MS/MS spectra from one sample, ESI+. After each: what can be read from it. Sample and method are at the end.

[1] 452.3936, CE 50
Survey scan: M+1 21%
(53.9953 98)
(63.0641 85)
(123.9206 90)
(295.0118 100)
Best ion formula, uncertain: C24H54NO6+. A better scan would help confirm this. Some main peaks are unassigned, so the spectrum may be mixed. Observed at 0.5 min.

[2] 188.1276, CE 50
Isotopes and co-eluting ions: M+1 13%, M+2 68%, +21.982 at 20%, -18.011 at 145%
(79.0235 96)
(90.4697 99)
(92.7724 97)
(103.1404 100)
Composition C9H18NO3+; not identified further. A better scan would help confirm this. Some main peaks are unassigned, so the spectrum may be mixed. Observed at 0.5 min.

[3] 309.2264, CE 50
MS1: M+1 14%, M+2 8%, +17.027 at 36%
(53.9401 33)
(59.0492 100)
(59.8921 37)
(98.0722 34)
Composition C15H33O6+; not identified further. A better scan would help confirm this. Observed at 0.5 min.
Peak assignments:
- m/z 59.0492 C3H7O+
Possible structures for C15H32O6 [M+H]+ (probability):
- PPG (5), CC(O)COC(C)COC(C)COC(C)COC(C)CO 34%
- not listed 66%

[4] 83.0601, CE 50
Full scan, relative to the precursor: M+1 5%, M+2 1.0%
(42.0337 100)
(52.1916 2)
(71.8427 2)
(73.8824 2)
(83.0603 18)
Composition C4H7N2+; not identified further. A better scan would help confirm this. Observed at 0.5 min.
Peak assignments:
- m/z 83.0603 C4H7N2+ (precursor)
- m/z 42.0337 C2H4N+ (loss of C2H3N)

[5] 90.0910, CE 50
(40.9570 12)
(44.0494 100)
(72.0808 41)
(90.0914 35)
Composition C4H12NO+; not identified further. A better scan would help confirm this. The spectrum may be mixed. Observed at 0.5 min.
Peak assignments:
- m/z 90.0914 C4H12NO+ (precursor)
- m/z 72.0808 C4H10N+ (loss of H2O)
- m/z 44.0494 C2H6N+ (loss of C2H6O)
Possible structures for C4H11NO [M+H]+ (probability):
- Dimethylethanolamine, CN(C)CCO 27%
- 2-(ethylamino)ethanol, CCNCCO 5%
- not listed 68%

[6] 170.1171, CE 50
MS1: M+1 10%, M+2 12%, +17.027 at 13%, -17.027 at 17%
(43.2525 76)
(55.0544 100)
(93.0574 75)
Ion C9H16NO2+, likely [M+H]+ of C9H15NO2; structure open. Observed at 0.5 min.
Peak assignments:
- m/z 93.0574 C6H7N+•
- m/z 55.0544 C4H7+ (loss of C5H9NO2)

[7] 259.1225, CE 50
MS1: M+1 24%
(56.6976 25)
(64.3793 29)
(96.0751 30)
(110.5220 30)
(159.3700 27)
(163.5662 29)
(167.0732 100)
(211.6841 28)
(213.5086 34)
Best ion formula, uncertain: C18H15N2+. A better scan would help confirm this. Some main peaks are unassigned, so the spectrum may be mixed. Observed at 0.5 min.

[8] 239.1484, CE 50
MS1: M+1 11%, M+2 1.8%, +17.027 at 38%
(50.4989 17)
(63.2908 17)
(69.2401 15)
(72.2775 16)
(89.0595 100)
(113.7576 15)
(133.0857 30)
Likely pentaethylene glycol, OCCOCCOCCOCCOCCO (C10H22O6, [M+H]+). Class: Organooxygen compounds. A better scan would help confirm this. Observed at 0.5 min.
Peak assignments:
- m/z 133.0857 C6H13O3+ (piece *CCOCCOCCO)
- m/z 89.0595 C4H9O2+ (piece *CCOCCO)
Possible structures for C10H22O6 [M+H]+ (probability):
- pentaethylene glycol, OCCOCCOCCOCCOCCO 74%
- not listed 26%

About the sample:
MS platform: Thermo Orbitrap Exploris 240
Run type: blank
Study: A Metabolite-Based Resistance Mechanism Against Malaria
